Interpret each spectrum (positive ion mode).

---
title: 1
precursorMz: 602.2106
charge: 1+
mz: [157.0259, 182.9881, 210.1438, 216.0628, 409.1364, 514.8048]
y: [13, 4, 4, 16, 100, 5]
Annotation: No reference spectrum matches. Formula candidates: C25H37N3O12P+ (score 0.39, explains 78%); C30H33N3NaO9+ (score 0.37, explains 78%). It comes off at 3.5 min.

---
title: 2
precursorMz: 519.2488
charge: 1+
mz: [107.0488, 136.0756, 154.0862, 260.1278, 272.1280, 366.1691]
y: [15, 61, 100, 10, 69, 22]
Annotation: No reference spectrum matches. Formula candidates: C30H35N2O6+ (score 0.66, explains 87%). If C30H35N2O6+: main product ions: 366.1691 C22H24NO4+, 272.1280 C16H18NO3+, 260.1278 C15H18NO3+, 154.0862 C8H12NO2+, 136.0756 C8H10NO+, 107.0488 C7H7O+. It comes off at 3.2 min.

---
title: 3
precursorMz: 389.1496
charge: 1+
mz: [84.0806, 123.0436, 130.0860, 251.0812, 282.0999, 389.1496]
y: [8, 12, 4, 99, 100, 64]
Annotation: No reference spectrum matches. Formula candidates: C23H21N2O4+ (score 0.65, explains 89%). If C23H21N2O4+: assigned ions: 251.0812 C15H11N2O2+, 130.0860 C6H12NO2+, 123.0436 C7H7O2+, 84.0806 C5H10N+. It comes off at 3.4 min.

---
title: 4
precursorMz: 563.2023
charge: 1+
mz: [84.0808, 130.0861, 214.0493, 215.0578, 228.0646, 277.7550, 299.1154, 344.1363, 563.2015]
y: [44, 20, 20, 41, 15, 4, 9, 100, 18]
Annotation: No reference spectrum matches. Formula candidates: C30H31N2O9+ (score 0.29, explains 88%). Low-mass fragments fit 130.0861 C6H12NO2+, 84.0808 C5H10N+. It comes off at 3.5 min.

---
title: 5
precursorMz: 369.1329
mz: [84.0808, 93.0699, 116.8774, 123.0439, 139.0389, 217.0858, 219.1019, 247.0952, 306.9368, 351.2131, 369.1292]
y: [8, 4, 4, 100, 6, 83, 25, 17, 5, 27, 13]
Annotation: Ion formula probably C21H21O6+. Confidence 0.80. It comes off at 3.7 min.
Peak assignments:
m/z 93.0699 C7H9+
m/z 123.0439 C7H7O2+
m/z 139.0389 C7H7O3+
m/z 217.0858 C13H13O3+ loss of C8H8O3
m/z 219.1019 C13H15O3+ loss of C8H6O3
m/z 369.1292 precursor
Possible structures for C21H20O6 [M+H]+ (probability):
Cc1ccc(C2c3c(O)cc(O)cc3OC(c3ccc(O)c(O)c3)C2C)o1 (0.07)
Cc1cc(Cc2cc(O)ccc2O)c(O)c(Cc2cc(O)c(O)cc2O)c1 (0.04)
other (0.89)

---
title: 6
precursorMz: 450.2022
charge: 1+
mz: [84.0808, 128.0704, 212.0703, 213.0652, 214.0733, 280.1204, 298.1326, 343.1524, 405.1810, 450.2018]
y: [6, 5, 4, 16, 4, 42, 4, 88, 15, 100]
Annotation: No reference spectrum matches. Formula candidates: C25H28N3O5+ (score 0.72, explains 90%). Top candidate: [M+H]+ of C25H27N3O5. If C25H28N3O5+: fragment formulas: 405.1810 C24H25N2O4+, 298.1326 C20H16N3+, 213.0652 C12H9N2O2+, 212.0703 C13H10NO2+, 128.0704 C6H10NO2+, 84.0808 C5H10N+. Neutral losses: CH3NO to 405.1810. It comes off at 3.4 min.

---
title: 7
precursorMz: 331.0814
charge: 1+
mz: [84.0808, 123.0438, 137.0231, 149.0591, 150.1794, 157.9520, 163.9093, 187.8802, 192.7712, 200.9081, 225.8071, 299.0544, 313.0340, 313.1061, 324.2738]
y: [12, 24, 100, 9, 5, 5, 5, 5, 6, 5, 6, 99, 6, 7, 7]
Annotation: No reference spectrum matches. Formula: undetermined. Neutral losses: CH4O to 299.0544. Low-mass fragments fit 123.0438 C7H7O2+, 84.0808 C5H10N+. It comes off at 3.4 min.

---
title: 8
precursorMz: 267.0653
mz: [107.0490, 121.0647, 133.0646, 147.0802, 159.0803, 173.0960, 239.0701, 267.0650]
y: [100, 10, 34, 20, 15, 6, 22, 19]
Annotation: Ion formula probably C16H11O4+. It comes off at 3.7 min.

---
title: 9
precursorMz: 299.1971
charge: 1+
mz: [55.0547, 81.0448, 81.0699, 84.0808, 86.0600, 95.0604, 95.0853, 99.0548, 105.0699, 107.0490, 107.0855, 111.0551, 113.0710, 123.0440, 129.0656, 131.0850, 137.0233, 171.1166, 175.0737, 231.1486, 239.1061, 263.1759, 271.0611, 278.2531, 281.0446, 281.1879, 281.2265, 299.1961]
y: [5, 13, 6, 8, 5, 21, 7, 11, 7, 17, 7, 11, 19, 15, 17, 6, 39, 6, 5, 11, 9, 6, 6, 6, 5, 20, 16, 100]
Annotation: The ion is C15H27N2O4+. A better scan would help confirm this. Confidence 0.91. It comes off at 3.5 min.
Peak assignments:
m/z 55.0547 C4H7+
m/z 81.0448 C4H5N2+
m/z 81.0699 C6H9+
m/z 84.0808 C5H10N+
m/z 86.0600 C4H8NO+
m/z 95.0604 C5H7N2+
m/z 95.0853 C7H11+
m/z 99.0548 C4H7N2O+
m/z 105.0699 C8H9+ loss of C7H18N2O4
m/z 107.0490 C7H7O+ loss of C8H20N2O3
m/z 107.0855 C8H11+ loss of C7H16N2O4
m/z 111.0551 C5H7N2O+ loss of C10H20O3
m/z 113.0710 C5H9N2O+ loss of C10H18O3
m/z 123.0440 C7H7O2+ loss of C8H20N2O2
m/z 129.0656 C5H9N2O2+ loss of C10H18O2
m/z 131.0850 C10H11+ loss of C5H16N2O4
m/z 137.0233 C7H5O3+ loss of C8H22N2O
m/z 171.1166 C13H15+ loss of C2H12N2O4
m/z 231.1486 C14H19N2O+ loss of CH8O3
m/z 263.1759 C15H23N2O2+ loss of 2 H2O
m/z 299.1961 precursor

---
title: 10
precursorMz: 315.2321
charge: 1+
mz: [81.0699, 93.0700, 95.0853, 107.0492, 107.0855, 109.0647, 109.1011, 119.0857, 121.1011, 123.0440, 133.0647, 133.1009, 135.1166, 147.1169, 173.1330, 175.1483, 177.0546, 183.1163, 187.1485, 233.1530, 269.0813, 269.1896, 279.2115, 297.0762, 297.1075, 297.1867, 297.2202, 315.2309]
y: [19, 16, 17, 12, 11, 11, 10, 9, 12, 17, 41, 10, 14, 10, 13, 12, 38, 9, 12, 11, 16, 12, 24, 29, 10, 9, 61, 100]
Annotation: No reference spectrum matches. Formula: undetermined. Neutral losses: 2 H2O to 279.2115, C2H6O to 269.1896. Low-mass fragments fit 123.0440 C7H7O2+, 119.0857 C9H11+, 109.1011 C8H13+, 109.0647 C7H9O+, 107.0855 C8H11+, 107.0492 C7H7O+, 95.0853 C7H11+, 93.0700 C7H9+, 81.0699 C6H9+. It comes off at 3.4 min.

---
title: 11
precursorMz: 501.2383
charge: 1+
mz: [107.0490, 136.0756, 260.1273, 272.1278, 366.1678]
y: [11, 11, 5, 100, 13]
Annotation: Ion formula probably C30H33N2O5+. Confidence 0.76. It comes off at 3.6 min.
Peak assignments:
m/z 107.0490 C7H7O+
m/z 136.0756 C8H10NO+
m/z 260.1273 C15H18NO3+
m/z 272.1278 C16H18NO3+

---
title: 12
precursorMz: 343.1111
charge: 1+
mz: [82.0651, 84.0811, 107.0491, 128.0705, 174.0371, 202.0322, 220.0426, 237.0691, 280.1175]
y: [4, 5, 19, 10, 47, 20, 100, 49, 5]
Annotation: Ion formula probably C18H19N2O3S+. Confidence 0.55. It comes off at 3.4 min.
Peak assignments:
m/z 82.0651 C5H8N+
m/z 84.0811 C5H10N+
m/z 107.0491 C7H7O+
m/z 128.0705 C6H10NO2+
m/z 174.0371 C10H8NS+ loss of C8H11NO3
m/z 202.0322 C11H8NOS+ loss of C7H11NO2
m/z 220.0426 C11H10NO2S+ loss of C7H9NO
m/z 237.0691 C11H13N2O2S+ loss of C7H6O

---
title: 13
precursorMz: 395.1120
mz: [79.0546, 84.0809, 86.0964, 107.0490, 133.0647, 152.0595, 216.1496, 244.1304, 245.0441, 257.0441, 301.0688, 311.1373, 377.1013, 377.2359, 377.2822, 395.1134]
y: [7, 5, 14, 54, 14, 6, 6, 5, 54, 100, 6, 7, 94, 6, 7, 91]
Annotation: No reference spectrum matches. Formula: undetermined. Neutral losses: H2O to 377.1013. Low-mass fragments fit 107.0490 C7H7O+, 86.0964 C5H12N+, 84.0809 C5H10N+, 79.0546 C6H7+. It comes off at 3.7 min.

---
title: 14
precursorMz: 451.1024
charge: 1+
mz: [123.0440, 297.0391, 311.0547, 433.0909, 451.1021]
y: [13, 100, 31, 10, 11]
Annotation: Ion formula probably C24H19O9+. Confidence 0.70. It comes off at 3.8 min.
Peak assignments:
m/z 123.0440 C7H7O2+
m/z 297.0391 C16H9O6+ loss of C8H10O3
m/z 311.0547 C17H11O6+ loss of C7H8O3
m/z 433.0909 C24H17O8+ loss of H2O
m/z 451.1021 precursor

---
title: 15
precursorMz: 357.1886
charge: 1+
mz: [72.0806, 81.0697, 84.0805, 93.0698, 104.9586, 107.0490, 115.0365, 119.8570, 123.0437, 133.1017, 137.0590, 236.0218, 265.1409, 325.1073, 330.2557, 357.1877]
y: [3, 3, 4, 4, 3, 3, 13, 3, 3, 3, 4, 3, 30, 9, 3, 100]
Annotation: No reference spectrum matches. Formula: undetermined. Low-mass fragments fit 123.0437 C7H7O2+, 107.0490 C7H7O+, 93.0698 C7H9+, 84.0805 C5H10N+, 81.0697 C6H9+, 72.0806 C4H10N+. It comes off at 3.8 min.

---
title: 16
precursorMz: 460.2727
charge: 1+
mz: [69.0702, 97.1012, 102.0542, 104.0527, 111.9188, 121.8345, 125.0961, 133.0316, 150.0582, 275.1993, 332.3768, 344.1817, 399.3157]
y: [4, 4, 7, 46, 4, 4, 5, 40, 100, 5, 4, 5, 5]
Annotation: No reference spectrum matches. Formula candidates: C23H42NO6S+ (score 0.44, explains 66%). It comes off at 3.4 min.

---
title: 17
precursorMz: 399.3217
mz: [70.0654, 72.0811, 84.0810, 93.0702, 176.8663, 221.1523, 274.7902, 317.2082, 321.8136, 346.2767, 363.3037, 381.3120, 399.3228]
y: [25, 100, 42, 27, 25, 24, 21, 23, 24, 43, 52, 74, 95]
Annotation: Ion formula probably C22H43N2O4+. A better scan would help confirm this. Confidence 0.85. It comes off at 3.5 min.
Peak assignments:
m/z 70.0654 C4H8N+
m/z 72.0811 C4H10N+
m/z 84.0810 C5H10N+
m/z 93.0702 C7H9+
m/z 381.3120 C22H41N2O3+ loss of H2O
m/z 399.3228 precursor

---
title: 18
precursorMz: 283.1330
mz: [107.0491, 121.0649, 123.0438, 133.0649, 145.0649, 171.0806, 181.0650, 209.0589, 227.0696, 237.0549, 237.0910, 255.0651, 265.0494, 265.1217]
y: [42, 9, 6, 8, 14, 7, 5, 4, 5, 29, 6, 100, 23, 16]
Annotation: Ion formula probably C18H19O3+. Much of the strong signal is not assigned to this ion. It comes off at 3.2 min.

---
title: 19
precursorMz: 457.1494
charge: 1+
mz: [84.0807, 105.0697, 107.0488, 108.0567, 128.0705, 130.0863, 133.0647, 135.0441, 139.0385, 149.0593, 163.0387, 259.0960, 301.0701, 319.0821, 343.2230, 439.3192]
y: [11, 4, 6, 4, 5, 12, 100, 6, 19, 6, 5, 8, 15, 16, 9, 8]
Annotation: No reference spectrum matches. Formula: undetermined. Low-mass fragments fit 139.0385 C7H7O3+, 130.0863 C6H12NO2+, 128.0705 C6H10NO2+, 107.0488 C7H7O+, 84.0807 C5H10N+. It comes off at 3.7 min.

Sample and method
Source given for the study: environmental samples
Mass spectrometer: Q Exactive
Method: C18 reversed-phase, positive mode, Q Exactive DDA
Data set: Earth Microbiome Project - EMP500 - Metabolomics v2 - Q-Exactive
